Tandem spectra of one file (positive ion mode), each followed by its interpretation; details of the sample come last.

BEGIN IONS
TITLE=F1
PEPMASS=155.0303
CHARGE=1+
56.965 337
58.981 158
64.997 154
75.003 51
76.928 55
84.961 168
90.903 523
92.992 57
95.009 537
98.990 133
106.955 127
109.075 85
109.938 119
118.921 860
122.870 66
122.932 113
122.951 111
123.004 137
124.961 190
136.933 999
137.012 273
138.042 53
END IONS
Reads as inorganic or metal-containing ion. This scan alone may not settle the call. Confidence 0.78. Observed at 3.9 min.

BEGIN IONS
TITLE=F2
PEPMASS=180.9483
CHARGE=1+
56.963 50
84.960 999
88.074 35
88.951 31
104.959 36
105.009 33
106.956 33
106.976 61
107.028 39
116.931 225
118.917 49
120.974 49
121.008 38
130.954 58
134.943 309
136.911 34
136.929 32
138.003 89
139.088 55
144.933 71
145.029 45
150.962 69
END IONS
Reads as inorganic or metal-containing ion. Confidence 0.80. Observed at 3.9 min.

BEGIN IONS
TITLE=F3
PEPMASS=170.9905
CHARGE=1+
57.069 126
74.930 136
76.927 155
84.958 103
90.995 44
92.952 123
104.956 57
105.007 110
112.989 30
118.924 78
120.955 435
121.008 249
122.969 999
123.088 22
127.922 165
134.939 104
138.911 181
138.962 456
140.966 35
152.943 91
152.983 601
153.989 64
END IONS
Reads as inorganic or metal-containing ion. Confidence 0.80. Observed at 3.9 min.

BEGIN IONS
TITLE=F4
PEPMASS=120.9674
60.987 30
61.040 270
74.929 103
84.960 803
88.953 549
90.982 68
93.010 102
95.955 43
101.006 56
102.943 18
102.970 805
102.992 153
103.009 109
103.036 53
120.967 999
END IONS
Reads as inorganic or metal-containing ion. Confidence 0.80. Observed at 3.9 min.

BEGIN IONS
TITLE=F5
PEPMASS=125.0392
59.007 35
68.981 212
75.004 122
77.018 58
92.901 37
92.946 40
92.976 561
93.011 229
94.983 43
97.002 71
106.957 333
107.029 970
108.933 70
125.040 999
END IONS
Probably not a sample metabolite as such: aluminium adduct ion, AlC2H10O4+. Confidence 0.79. Observed at 3.9 min.

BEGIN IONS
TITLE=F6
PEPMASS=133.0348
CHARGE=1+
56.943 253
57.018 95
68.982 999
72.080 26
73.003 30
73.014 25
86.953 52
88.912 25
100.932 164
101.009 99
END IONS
Probably not a sample metabolite as such: magnesium adduct ion, MgC3H9O4+. Confidence 0.74. Observed at 3.9 min.

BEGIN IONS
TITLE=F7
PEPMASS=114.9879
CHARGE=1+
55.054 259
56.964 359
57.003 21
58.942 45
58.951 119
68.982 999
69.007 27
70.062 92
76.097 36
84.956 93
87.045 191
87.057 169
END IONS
Reads as inorganic or metal-containing ion. Confidence 0.80. Observed at 3.9 min.

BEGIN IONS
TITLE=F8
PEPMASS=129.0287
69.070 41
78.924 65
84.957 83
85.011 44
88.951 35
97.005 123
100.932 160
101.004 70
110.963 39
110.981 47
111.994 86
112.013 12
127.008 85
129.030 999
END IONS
Reads as inorganic or metal-containing ion. This scan alone may not settle the call. Confidence 0.74. Observed at 4.0 min.

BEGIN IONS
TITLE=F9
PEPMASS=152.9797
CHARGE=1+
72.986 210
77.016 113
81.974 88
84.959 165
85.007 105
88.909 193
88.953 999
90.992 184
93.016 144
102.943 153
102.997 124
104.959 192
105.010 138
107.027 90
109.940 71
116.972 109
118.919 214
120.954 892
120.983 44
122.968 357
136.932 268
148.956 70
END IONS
Reads as inorganic or metal-containing ion. Confidence 0.80. Observed at 4.1 min.

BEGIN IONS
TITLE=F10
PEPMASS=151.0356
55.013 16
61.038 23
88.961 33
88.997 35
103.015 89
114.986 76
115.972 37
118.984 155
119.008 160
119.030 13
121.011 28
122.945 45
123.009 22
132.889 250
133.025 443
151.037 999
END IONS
Precursor loses H2O to 133.025, CH4O to 119.008. Observed at 4.2 min.

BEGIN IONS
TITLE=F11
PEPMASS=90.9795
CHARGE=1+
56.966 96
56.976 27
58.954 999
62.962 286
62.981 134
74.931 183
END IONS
Reads as inorganic or metal-containing ion. Confidence 0.80. Observed at 4.2 min.

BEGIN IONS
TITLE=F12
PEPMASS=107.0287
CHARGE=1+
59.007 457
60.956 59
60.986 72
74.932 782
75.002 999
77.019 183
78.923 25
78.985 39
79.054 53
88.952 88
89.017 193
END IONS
Precursor loses H2O to 89.017, CH4O to 75.002. Observed at 4.3 min.

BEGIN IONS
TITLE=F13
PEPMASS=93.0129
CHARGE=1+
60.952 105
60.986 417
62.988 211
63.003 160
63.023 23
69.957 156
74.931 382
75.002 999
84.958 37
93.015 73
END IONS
CH5N2OS+; most likely CH4N2OS as [M+H]+. No structure assigned. This scan alone may not settle the call. Confidence 0.79. Observed at 4.3 min.
Ranked candidates for CH4N2OS [M+H]+: hydroxythiourea, NC(=S)NO, p=9%; diazenyl-methyl-oxidosulfanium, C[S+]([O-])N=N, p=6%; hydroxy (1E)-N-aminomethanimidothioate, NN=CSO, p=3%; hydroxy carbamimidothioate, N=C(N)SO, p=3%; not listed, p=79%

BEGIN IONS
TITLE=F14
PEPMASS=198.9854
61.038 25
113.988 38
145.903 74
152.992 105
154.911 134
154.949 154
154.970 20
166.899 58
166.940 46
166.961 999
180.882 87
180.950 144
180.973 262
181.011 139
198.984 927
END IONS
Reads as inorganic or metal-containing ion. Confidence 0.80. Observed at 4.4 min.

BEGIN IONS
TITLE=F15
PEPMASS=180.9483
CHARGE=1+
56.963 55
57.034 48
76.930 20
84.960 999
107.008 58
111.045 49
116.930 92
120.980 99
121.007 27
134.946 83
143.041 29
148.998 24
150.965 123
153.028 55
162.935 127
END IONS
Reads as inorganic or metal-containing ion. Confidence 0.80. Observed at 4.4 min.

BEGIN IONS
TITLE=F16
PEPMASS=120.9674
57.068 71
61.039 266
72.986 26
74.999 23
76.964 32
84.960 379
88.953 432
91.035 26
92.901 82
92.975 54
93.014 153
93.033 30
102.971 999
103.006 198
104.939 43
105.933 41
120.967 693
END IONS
Reads as inorganic or metal-containing ion. Confidence 0.80. Observed at 4.4 min.

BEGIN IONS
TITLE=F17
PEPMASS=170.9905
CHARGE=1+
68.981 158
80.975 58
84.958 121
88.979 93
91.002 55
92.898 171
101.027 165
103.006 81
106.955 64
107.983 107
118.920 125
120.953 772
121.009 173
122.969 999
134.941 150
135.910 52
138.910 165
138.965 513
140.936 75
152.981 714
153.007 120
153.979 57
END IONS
Reads as inorganic or metal-containing ion. Confidence 0.80. Observed at 4.4 min.

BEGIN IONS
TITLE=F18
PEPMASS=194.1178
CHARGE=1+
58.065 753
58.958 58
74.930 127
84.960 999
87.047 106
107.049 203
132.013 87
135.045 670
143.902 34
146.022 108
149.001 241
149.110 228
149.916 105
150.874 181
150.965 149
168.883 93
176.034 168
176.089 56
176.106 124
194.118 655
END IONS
C11H16NO2+; most likely C11H15NO2 as [M+H]+. No structure assigned. Much of the strong signal is not assigned to this ion. Observed at 4.4 min.

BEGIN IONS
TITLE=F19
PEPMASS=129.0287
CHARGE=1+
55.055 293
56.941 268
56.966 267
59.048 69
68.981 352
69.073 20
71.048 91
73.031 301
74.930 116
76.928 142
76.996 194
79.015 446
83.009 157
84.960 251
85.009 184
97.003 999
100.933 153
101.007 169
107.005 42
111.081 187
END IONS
Reads as inorganic or metal-containing ion. This scan alone may not settle the call. Confidence 0.78. Observed at 4.5 min.

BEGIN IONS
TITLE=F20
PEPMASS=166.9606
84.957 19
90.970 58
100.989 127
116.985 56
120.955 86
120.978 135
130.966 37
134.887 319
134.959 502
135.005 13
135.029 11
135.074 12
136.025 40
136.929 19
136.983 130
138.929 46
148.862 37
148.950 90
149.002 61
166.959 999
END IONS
Reads as inorganic or metal-containing ion. This scan alone may not settle the call. Confidence 0.72. Observed at 4.5 min.

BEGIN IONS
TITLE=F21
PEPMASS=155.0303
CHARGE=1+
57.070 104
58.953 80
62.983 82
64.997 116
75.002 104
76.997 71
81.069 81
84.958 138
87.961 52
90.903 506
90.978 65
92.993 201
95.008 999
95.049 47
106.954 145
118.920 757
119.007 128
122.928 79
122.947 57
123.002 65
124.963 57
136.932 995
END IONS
Reads as inorganic or metal-containing ion. This scan alone may not settle the call. Confidence 0.78. Observed at 4.5 min.

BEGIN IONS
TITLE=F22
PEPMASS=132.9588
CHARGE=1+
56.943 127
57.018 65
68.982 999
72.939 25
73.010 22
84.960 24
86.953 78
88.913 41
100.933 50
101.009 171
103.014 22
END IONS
Reads as inorganic or metal-containing ion. Confidence 0.80. Observed at 4.5 min.

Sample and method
Instrument: 6545 Q-TOF LC/MS
Run type: blank
Data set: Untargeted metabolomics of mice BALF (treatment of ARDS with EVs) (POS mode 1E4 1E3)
